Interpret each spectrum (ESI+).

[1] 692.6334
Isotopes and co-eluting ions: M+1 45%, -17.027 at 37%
109.096|46, 109.104|69, 111.116|40, 123.116|77 C9H15+
133.103|36, 135.116|130, 136.121|30, 137.135|66
147.115|32, 149.132|187 C11H17+, 159.120|45, 161.131|103 C12H17+
175.149|51 C13H19+, 177.168|30, 189.165|40, 201.168|47
203.172|68, 203.185|34, 215.177|48, 215.185|79
217.195|40, 229.191|48, 243.205|29, 243.218|32
257.232|28, 279.226|58, 279.243|38, 315.295|40
316.305|41, 329.324|87, 355.324|65, 395.362|45
397.380|999 C29H49+, 398.385|256, 399.402|39, 414.750|44
[M+NH4]+ of C47H78O2; probably SE 29:1/18:3, CCC=CCC=CCC=CCCCCCCCC(=O)OC1CCC2(C)C(=CCC3C2CCC2(C)C(C(C)CCC(CC)C(C)C)CCC32)C1 or a near isomer. Class: Steroids and steroid derivatives. This scan alone may not settle the call. (p = 0.84). Observed at 8.9 min. Collision energy 20.
Possible structures for C47H78O2 [M+NH4]+ (probability): SE 29:1/18:3, CCC=CCC=CCC=CCCCCCCCC(=O)OC1CCC2(C)C(=CCC3C2CCC2(C)C(C(C)CCC(CC)C(C)C)CCC32)C1, p=40%; CCCCCC=CCC=CCC=CCCCCC(=O)OC1CCC2(C)C(=CCC3C2CCC2(C)C(C(C)CCC(CC)C(C)C)CCC32)C1, p=12%; CCC=CCC=CCC=CCCCCCCCCC(=O)OC1CCC2(C)C(=CCC3C2CCC2(C)C(C(C)CCC(C)C(C)C)CCC32)C1, p=7%; CCCCCCCCCC=CC=CCCCCCC(=O)OC1CCC2(C)C(=CCC3C2CCC2(C)C(C(C)C=CC(C)C(C)C)CCC32)C1, p=3%; none of these, p=38%

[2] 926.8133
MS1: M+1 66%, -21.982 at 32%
109.096|179, 121.096|99, 122.099|80, 141.134|195
145.100|99 C11H13+, 153.128|160 C10H17O+, 200.155|103, 201.159|160
243.200|84, 261.222|95 C18H29O+, 263.228|88, 291.231|366 C19H31O2+
317.255|99, 318.260|95, 350.302|88 C22H40NO2+, 369.333|103 C23H45O3+
371.352|88 C23H47O3+, 379.292|103, 541.436|149, 597.473|884
597.506|457 C36H69O6+, 598.485|221 C38H64NO4+, 598.522|211 C39H68NO3+, 600.492|84
629.539|563, 629.574|210 C38H77O6+, 630.550|503 C40H72NO4+, 631.519|107
631.565|999 C41H75O4+, 631.638|111 C43H83O2+, 667.955|130, 720.489|156
783.718|114 C52H95O4+, 891.788|397 C59H103O5+, 909.830|114, 910.789|373 C58H104NO6+
Tentative composition C59H108NO6+. Class: Glycerolipids. (p = 0.80). Observed at 8.9 min. Collision energy 20.

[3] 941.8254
123.119|139, 221.161|194, 262.218|155 C17H28NO+, 291.269|155 C20H35O+
342.251|170, 470.370|139, 518.334|248, 595.457|155
596.472|395, 598.505|139 C35H68NO6+, 643.571|139, 644.538|155
644.595|999 C42H78NO3+, 645.559|139 C40H73N2O4+, 645.599|163, 687.563|163
727.597|163 C45H79N2O5+, 924.825|302
Tentative composition C59H109N2O6+. Another ion of the same compound would help confirm this. (p = 0.78). Observed at 8.8 min. Collision energy 20.

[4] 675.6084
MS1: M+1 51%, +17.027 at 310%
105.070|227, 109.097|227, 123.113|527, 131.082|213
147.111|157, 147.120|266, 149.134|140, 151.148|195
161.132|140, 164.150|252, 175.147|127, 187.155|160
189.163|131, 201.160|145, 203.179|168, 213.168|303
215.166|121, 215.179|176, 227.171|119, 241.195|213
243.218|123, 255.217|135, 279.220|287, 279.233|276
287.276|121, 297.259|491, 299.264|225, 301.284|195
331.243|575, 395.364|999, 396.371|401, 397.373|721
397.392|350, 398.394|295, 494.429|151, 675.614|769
Tentative composition C47H79O2+. Another ion of the same compound would help confirm this. Observed at 8.9 min. Collision energy 20.

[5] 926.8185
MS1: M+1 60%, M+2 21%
107.083|40, 109.101|56 C8H13+, 121.098|92, 121.103|41
135.114|40, 149.132|53 C11H17+, 189.167|50, 243.216|56
261.217|102, 262.224|70, 263.242|44, 317.241|58
369.344|48, 597.484|826 C39H65O4+, 598.493|436, 599.501|215 C39H67O4+
600.521|65 C35H70NO6+, 601.517|84 C39H69O4+, 625.524|83 C41H69O4+, 626.520|90 C40H68NO4+
627.542|164, 628.520|77, 629.536|344, 629.566|240 C38H77O6+
630.537|187, 630.582|66 C41H76NO3+, 631.561|999 C41H75O4+, 632.527|52 C39H70NO5+
632.568|502, 633.573|111, 892.787|53, 909.758|129
909.789|274 C59H105O6+, 910.776|68, 910.817|80, 926.818|602 precursor
Ion formula C59H108NO6+; adduct and structure open. Class: Glycerolipids. This scan alone may not settle the call. (p = 0.95). Observed at 8.8 min. Collision energy 20.

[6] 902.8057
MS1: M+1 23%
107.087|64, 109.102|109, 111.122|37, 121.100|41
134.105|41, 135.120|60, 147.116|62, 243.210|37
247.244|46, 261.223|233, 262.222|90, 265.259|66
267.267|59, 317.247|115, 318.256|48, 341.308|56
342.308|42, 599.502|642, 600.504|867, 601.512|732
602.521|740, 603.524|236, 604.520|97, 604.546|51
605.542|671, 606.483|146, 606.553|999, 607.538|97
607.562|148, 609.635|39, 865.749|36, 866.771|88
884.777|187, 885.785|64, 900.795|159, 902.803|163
Ion formula C57H106NO6+; adduct and structure open. Class: Glycerolipids. The selected precursor is its M+2 isotope peak. (p = 0.92). Observed at 8.8 min. Collision energy 20.

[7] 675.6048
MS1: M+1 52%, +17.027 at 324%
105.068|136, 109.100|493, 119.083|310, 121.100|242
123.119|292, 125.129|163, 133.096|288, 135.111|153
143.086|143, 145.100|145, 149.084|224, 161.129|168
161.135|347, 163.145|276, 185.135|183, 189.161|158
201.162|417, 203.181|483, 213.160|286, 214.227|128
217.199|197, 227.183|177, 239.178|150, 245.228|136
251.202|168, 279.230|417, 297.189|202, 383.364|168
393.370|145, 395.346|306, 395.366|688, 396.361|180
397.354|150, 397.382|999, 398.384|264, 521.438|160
Ion formula C47H79O2+; adduct and structure open. Another ion of the same compound would help confirm this. Observed at 8.9 min. Collision energy 20.

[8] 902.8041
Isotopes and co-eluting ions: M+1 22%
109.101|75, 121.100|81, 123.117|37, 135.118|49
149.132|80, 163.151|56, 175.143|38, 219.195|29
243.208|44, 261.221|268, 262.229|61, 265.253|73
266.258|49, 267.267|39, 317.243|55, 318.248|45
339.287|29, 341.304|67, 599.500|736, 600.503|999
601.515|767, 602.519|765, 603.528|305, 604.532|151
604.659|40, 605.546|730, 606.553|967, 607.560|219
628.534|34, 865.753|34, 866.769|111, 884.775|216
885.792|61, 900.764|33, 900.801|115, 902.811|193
Tentative composition C57H106NO6+. Class: Glycerolipids. The selected precursor is its M+2 isotope peak. (p = 0.86). Observed at 8.7 min. Collision energy 20.

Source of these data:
Listed for the study as a whole: Oryza sativa, blank sample, Lactuca sativa var. capitata, Allium cepa
MS platform: Waters Xevo G2 Q-Tof
Sample: tissue: fruit storage parenchyma(fruit flesh); organism: Actinidia deliciosa
Project: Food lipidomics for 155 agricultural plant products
